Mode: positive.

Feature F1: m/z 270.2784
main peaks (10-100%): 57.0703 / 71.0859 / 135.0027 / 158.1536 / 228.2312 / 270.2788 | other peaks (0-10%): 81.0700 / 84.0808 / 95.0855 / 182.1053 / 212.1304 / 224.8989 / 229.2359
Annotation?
Composition C17H36NO+; not identified further. A better scan would help confirm this. It comes off at 7.6 min.

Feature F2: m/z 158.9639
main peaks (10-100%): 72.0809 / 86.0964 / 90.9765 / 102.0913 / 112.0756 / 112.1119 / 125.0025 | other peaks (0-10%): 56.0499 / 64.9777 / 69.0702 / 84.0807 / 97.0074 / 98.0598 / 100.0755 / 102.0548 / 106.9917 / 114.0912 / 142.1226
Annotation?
Reads as inorganic or metal-containing ion. A better scan would help confirm this. It comes off at 7.7 min.

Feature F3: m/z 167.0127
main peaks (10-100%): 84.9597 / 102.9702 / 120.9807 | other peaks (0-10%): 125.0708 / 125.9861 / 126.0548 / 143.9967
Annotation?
Reads as inorganic or metal-containing ion. It comes off at 7.7 min.

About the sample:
Mass spectrometer: Q Exactive
Study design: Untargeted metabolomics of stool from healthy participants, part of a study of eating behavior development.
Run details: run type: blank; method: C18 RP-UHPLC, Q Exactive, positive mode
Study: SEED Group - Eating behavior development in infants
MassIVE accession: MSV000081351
